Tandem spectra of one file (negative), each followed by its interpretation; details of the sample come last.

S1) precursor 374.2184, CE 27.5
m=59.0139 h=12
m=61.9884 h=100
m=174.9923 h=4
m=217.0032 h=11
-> By mass alone: 59.0139 C2H3O2-. Candidate ion formulas, none certain: C18H32NO7-, score 0.80. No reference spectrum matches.

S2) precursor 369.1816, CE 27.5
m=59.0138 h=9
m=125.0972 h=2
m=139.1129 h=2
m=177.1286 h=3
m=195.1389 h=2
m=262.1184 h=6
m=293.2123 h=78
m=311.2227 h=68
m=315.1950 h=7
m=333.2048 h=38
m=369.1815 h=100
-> Precursor loses HCl to 333.2048. By mass alone: 59.0138 C2H3O2-. No formula scored well. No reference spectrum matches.

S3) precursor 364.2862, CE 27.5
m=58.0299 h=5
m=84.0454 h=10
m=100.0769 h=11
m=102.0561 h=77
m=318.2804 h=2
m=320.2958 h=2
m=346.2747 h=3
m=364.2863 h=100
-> A weak lead: FA 18:2 amide of gamma-aminobutyric acid, C22H39NO3, [M-H]-. Estimated probability 0.67.
Assigned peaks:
- 58.0299 = C2H4NO-
- 84.0454 = C4H6NO-
- 100.0769 = C5H10NO-
- 102.0561 = C4H8NO2-
- 364.2863 = C22H38NO3- (precursor)

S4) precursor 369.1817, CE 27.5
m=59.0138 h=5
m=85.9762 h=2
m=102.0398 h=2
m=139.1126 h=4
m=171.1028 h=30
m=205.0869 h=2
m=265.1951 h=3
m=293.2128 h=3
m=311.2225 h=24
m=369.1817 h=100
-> By mass alone: 171.1028 C9H15O3-, 139.1126 C9H15O-, 59.0138 C2H3O2-. No formula scored well. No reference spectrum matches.

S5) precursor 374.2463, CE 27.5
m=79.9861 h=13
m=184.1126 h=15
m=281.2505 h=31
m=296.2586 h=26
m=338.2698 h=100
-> Ion formula probably C20H37ClNO3-. Estimated probability 0.88.
Assigned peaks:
- 296.2586 = C18H34NO2- (C2H3ClO lost)
- 338.2698 = C20H36NO3- (HCl lost)

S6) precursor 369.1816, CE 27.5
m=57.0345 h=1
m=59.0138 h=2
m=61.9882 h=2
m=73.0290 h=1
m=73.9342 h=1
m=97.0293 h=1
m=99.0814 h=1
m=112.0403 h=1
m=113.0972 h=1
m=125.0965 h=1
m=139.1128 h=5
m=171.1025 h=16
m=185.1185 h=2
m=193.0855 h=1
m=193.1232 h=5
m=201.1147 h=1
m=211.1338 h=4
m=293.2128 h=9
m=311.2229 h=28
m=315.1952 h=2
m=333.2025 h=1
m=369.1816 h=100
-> By mass alone: 171.1025 C9H15O3-, 139.1128 C9H15O-, 97.0293 C5H5O2-, 59.0138 C2H3O2-. No formula scored well. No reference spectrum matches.

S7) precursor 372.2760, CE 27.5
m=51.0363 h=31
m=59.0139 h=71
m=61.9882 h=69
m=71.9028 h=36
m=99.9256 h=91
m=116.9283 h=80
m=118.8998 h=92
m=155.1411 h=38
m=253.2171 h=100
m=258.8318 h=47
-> Ion formula probably C20H38NO5-. Some main peaks are unassigned, so the spectrum may be mixed.

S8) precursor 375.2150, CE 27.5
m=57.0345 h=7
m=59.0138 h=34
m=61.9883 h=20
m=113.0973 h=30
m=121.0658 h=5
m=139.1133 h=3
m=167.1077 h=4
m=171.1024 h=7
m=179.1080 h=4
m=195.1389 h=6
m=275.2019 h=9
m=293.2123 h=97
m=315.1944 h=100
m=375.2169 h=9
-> Precursor loses C2H4O2 to 315.1944. By mass alone: 171.1024 C9H15O3-, 113.0973 C7H13O-, 59.0138 C2H3O2-, 57.0345 C3H5O-. No formula scored well. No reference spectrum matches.

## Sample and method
Species named by the depositors: Zea mays
MS platform: Q Exactive
Study: Reference metabolome of Zea mays, several tissues, redundant spectra removed
